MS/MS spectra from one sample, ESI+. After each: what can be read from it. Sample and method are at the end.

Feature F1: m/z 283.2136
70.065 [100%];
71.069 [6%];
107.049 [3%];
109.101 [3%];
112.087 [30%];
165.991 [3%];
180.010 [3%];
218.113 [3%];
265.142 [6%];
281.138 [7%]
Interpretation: Small ions: 70.065 C4H8N+. Often a marker: 70.065 (proline immonium); isomers are possible. Tentative formulas, best first: C14H27N4O2+ (60% of fragment height). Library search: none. Retention time: 3.3 min.

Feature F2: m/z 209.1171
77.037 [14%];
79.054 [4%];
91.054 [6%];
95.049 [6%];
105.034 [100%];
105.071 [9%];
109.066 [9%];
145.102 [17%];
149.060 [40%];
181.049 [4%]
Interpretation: Ion C12H17O3+, likely [M+H]+ of C12H16O3; structure open. Class: Benzene and substituted derivatives. A better scan would help confirm this. Retention time: 3.8 min.
Fragment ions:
- 77.037 C6H5+
- 79.054 C6H7+
- 91.054 C7H7+
- 95.049 C6H7O+
- 105.034 C7H5O+
- 105.071 C8H9+
- 109.066 C7H9O+
- 145.102 C11H13+ loss of CH2O2 + H2O
- 149.060 C9H9O2+ loss of C3H8O
Chance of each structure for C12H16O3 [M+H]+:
- 2-propoxyethyl benzoate, CCCOCCOC(=O)c1ccccc1 0.30
- 2-propan-2-yloxyethyl benzoate, CC(C)OCCOC(=O)c1ccccc1 0.08
- something else 0.62

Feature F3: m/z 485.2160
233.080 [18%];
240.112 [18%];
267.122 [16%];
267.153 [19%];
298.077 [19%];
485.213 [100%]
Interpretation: Ion formula probably C25H34NaO8+. Another ion of the same compound would help confirm this. Retention time: 4.2 min.

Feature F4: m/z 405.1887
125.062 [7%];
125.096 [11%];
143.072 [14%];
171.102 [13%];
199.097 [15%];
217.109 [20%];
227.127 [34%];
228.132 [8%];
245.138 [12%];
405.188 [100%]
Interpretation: Tentative formulas, best first: C20H30NaO7+ (85% of fragment height). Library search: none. Retention time: 4.4 min.

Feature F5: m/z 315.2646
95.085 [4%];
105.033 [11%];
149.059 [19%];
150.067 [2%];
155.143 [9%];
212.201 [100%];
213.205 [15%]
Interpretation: Tentatively 2-[3-(decanoylamino)propyl-dimethylazaniumyl]acetate, CCCCCCCCCC(=O)NCCC[N+](C)(C)CC(=O)[O-] (C17H34N2O3, [M+H]+). Retention time: 4.5 min.
Fragment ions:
- 105.033 C7H5O+
- 149.059 C9H9O2+
- 155.143 C10H19O+
- 212.201 C13H26NO+
Chance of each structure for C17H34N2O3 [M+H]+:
- 2-[3-(decanoylamino)propyl-dimethylazaniumyl]acetate, CCCCCCCCCC(=O)NCCC[N+](C)(C)CC(=O)[O-] 0.52
- something else 0.48

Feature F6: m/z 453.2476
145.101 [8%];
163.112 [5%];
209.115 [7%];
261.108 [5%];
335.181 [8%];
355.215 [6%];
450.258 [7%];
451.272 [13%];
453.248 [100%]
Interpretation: Ion formula probably C23H34N4NaO4+. Another ion of the same compound would help confirm this. Retention time: 5.3 min.
Fragment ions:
- 145.101 C11H13+
- 163.112 C11H15O+
- 209.115 C10H18NaO3+
- 453.248 C23H34N4NaO4+ precursor

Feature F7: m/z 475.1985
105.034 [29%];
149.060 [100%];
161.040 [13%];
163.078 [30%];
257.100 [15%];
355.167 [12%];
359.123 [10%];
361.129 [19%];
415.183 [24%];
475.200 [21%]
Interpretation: Ion C25H31O9+, likely [M+H]+ of C25H30O9; structure open. Another ion of the same compound would help confirm this. Retention time: 5.7 min.
Fragment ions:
- 105.034 C7H5O+
- 149.060 C9H9O2+
- 163.078 C10H11O2+
- 257.100 C12H17O6+
- 361.129 C19H21O7+
- 475.200 C25H31O9+ precursor

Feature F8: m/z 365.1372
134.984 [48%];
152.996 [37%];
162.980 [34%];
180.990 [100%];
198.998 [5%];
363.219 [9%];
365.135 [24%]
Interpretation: Tentative formulas, best first: C14H25N2O7S+ (91% of fragment height). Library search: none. Retention time: 5.7 min.

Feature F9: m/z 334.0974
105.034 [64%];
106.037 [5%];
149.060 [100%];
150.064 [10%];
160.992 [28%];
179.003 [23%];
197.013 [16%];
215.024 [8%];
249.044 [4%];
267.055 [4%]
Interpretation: No confident formula. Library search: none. Retention time: 6.0 min.

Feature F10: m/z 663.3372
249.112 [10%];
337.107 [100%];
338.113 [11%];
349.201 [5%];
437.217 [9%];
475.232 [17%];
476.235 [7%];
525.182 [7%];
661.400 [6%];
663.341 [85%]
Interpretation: Tentative formulas, best first: C33H52NaO12+ (89% of fragment height). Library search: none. Retention time: 6.1 min.

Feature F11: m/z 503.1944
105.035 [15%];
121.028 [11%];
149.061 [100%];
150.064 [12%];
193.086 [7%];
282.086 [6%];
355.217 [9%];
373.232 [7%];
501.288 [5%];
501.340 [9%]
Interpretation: Ion C26H31O10+, likely [M+H]+ of C26H30O10; structure open. A better scan would help confirm this. Retention time: 6.2 min.
Fragment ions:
- 105.035 C7H5O+
- 121.028 C7H5O2+
- 149.061 C9H9O2+
- 193.086 C11H13O3+
Chance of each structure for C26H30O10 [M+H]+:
- O=C(CCC(=O)OCCOCCOC(=O)c1ccccc1)OCCOCCOC(=O)c1ccccc1 (in silico) 0.20
- something else 0.80

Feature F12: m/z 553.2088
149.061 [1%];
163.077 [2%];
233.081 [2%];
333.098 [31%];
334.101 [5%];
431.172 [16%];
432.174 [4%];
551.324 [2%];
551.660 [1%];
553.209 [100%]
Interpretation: Ion formula probably C28H34NaO10+. A better scan would help confirm this. Retention time: 6.8 min.
Fragment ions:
- 149.061 C9H9O2+
- 163.077 C10H11O2+
- 553.209 C28H34NaO10+ precursor
Chance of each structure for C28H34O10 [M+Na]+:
- bis[2-(2-benzoyloxyethoxy)ethyl] hexanedioate, O=C(CCCCC(=O)OCCOCCOC(=O)c1ccccc1)OCCOCCOC(=O)c1ccccc1 0.34
- something else 0.66

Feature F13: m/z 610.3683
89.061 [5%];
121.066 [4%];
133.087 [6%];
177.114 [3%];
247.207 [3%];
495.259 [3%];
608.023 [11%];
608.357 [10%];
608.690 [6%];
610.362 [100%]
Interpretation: Small ions: 89.061 C4H9O2+. Often a marker: 89.061 (polyethylene glycol unit); isomers are possible. No confident formula. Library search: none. Retention time: 6.8 min.

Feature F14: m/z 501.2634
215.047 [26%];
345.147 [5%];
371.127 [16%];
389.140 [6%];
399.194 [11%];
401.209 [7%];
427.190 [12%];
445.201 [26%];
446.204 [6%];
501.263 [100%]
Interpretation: Neutral losses: C4H8 to 445.201. Tentative formulas, best first: C28H38KN4O2+ (93% of fragment height). If right, neutral C28H38N4O2, [M+K]+. Assuming C28H38KN4O2+: fragments: 445.201 C24H30KN4O2+, 427.190 C24H28KN4O+, 401.209 C23H30KN4+, 399.194 C23H28KN4+, 389.140 C20H22KN4O2+, 371.127 C20H20KN4O+, 345.147 C19H22KN4+, 215.047 C11H12KO2+. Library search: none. Retention time: 7.4 min.

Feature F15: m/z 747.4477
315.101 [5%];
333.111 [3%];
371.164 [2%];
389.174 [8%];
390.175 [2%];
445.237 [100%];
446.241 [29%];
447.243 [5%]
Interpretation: Tentative formulas, best first: C45H63O9+ (95% of fragment height). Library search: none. Retention time: 7.5 min.

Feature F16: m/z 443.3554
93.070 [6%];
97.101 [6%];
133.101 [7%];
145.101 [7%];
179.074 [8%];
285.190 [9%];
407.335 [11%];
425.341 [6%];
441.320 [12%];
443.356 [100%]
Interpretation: Ion formula C29H47O3+; adduct and structure open. A better scan would help confirm this. Retention time: 7.8 min.

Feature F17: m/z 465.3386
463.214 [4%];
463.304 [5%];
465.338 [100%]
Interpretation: Ion formula probably C29H46NaO3+. Another ion of the same compound would help confirm this. Retention time: 7.9 min.

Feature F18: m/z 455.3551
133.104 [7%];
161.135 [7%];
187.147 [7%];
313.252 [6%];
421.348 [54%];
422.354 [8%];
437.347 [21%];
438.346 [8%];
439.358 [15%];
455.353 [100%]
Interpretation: Ion formula probably C30H47O3+. A better scan would help confirm this. Retention time: 8.0 min.

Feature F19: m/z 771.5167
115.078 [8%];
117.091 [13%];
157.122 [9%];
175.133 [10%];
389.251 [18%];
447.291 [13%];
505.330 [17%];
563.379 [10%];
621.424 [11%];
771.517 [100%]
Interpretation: No confident formula. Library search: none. Retention time: 9.7 min.

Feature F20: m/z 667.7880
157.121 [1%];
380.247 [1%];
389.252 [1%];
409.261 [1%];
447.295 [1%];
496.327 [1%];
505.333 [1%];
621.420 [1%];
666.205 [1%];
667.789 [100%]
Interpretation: Reads as inorganic or metal-containing ion. A better scan would help confirm this. Retention time: 11.3 min.

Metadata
Species: Homo sapiens
Acquired on: maXis
This injection: treatment: before probiotic supplement; clinical group: pregnant; material: rectal swab; method: C18 RP-UHPLC, positive, Bruker maXis Impact
Data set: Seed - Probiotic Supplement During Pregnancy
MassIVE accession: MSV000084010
